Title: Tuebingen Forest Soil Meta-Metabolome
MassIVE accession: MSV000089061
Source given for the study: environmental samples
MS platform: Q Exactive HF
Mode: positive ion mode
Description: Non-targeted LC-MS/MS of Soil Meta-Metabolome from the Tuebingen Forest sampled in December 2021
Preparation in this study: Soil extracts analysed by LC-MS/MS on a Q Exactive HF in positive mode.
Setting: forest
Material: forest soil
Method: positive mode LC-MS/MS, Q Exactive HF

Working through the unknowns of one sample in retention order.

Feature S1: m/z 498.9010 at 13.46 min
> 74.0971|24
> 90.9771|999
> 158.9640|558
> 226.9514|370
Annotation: Reads as salt cluster ion (C7H3O10F6Na6+). (p = 0.96)

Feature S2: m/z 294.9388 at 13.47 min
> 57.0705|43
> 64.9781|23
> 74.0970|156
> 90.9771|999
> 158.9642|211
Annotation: Likely inorganic or metal-containing ion. (p = 0.80)

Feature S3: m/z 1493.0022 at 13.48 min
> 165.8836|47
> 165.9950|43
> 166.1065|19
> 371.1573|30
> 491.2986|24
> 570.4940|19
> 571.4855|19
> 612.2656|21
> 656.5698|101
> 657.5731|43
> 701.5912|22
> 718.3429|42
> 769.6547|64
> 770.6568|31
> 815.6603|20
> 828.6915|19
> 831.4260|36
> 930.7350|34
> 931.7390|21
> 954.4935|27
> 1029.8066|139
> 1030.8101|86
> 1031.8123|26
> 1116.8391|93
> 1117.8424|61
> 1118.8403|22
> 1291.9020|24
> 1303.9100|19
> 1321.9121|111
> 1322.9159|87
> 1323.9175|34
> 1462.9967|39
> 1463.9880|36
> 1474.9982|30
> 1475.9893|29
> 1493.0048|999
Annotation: Mass differences fit H2O to 1474.9982, CH2O to 1462.9967.

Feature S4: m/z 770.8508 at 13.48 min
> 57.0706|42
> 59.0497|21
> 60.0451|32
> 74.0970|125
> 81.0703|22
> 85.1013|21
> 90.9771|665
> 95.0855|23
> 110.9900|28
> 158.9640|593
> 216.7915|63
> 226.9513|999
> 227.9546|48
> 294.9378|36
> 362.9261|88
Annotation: Reads as salt cluster ion (C11H11O22Na12+). This scan alone may not settle the call. (p = 0.87)

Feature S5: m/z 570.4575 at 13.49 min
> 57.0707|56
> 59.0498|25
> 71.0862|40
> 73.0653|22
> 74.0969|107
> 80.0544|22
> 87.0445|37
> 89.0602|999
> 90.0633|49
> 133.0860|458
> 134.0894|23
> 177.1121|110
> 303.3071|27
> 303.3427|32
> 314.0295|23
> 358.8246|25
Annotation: C29H64NO9+; most likely C29H60O9 as [M+NH4]+. No structure assigned. Class: Organooxygen compounds. (p = 0.71).
Structure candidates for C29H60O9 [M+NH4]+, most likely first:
- CCCCCCCCCCCCCOCCOCCOCCOCCOCCOCCOCCOCCO: 0.19
- something else: 0.81
Assigned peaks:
- m/z 57.0707 C4H9+
- m/z 89.0602 C4H9O2+
- m/z 133.0860 C6H13O3+
- m/z 177.1121 C8H17O4+

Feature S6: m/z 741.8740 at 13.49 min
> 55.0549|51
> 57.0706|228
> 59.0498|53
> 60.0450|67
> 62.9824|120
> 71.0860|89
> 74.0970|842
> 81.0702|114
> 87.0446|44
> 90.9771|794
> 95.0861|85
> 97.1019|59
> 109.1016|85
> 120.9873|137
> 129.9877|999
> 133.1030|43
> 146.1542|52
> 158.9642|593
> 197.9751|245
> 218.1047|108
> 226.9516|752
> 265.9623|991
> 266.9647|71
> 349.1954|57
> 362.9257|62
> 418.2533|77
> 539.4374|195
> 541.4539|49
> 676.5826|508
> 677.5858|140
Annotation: Fragments with one fitting formula: 146.1542 C8H20NO+, 109.1016 C8H13+, 97.1019 C7H13+, 95.0861 C7H11+, 81.0702 C6H9+, 74.0970 C4H12N+, 71.0860 C5H11+, 60.0450 C2H6NO+, 59.0498 C3H7O+, 55.0549 C4H7+.

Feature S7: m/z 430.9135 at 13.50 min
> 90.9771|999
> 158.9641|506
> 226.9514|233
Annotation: Reads as salt cluster ion (C6H6O12Na7+). (p = 0.84)

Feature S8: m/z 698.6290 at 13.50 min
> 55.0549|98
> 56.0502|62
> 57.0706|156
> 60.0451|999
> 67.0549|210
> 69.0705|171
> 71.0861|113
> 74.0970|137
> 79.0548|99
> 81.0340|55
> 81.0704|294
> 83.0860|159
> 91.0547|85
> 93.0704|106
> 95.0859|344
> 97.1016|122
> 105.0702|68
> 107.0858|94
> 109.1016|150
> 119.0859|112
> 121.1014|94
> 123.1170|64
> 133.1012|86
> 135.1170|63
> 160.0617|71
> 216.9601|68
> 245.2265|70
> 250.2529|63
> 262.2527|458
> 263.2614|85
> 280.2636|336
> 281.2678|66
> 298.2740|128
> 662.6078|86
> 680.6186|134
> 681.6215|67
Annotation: A weak lead: Cer 42:1;O5, C42H83NO6, [M+H]+. (p = 0.61).
Assigned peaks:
- m/z 55.0549 C4H7+
- m/z 56.0502 C3H6N+
- m/z 57.0706 C4H9+
- m/z 60.0451 C2H6NO+
- m/z 67.0549 C5H7+
- m/z 69.0705 C5H9+
- m/z 71.0861 C5H11+
- m/z 74.0970 C4H12N+
- m/z 79.0548 C6H7+
- m/z 81.0340 C5H5O+
- m/z 81.0704 C6H9+
- m/z 83.0860 C6H11+
- m/z 91.0547 C7H7+
- m/z 93.0704 C7H9+
- m/z 95.0859 C7H11+
- m/z 97.1016 C7H13+
- m/z 105.0702 C8H9+
- m/z 107.0858 C8H11+
- m/z 109.1016 C8H13+
- m/z 119.0859 C9H11+
- m/z 121.1014 C9H13+
- m/z 123.1170 C9H15+
- m/z 133.1012 C10H13+
- m/z 135.1170 C10H15+
- m/z 160.0617 C6H10NO4+
- m/z 245.2265 C18H29+
- m/z 250.2529 C17H32N+
- m/z 280.2636 C18H34NO+
